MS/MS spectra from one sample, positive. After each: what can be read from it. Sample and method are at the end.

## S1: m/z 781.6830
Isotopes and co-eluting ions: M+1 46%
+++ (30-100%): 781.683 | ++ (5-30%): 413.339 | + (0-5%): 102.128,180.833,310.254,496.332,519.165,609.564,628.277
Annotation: Tentatively the lipid CE 26:3 (C53H90O2, [M+Na]+). Another ion of the same compound would help confirm this. tR 13.5 min. Energy setting: 21.
Fragment ions: 413.339 = C26H46NaO2+; 781.683 = C53H90NaO2+ (precursor)

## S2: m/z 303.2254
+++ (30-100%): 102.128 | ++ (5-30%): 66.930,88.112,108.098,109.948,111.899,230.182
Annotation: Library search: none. Formula: undetermined. tR 13.5 min. Energy setting: 21.

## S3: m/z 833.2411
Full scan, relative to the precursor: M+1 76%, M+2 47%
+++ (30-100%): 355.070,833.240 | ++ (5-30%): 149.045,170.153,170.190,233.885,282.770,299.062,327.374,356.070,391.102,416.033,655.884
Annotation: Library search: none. Formula: undetermined. tR 13.6 min. Energy setting: 21.

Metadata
Organism or sample type: Homo sapiens; human cytomegalovirus
Acquired on: Thermo Orbitrap Exploris 240
Material: cultured primary fibroblast cells
Dose: 100 ug/mL
Treatment: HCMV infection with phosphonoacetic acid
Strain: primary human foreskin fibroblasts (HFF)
Method: positive mode, reversed phase C18
Time: 72 hours post infection
Project: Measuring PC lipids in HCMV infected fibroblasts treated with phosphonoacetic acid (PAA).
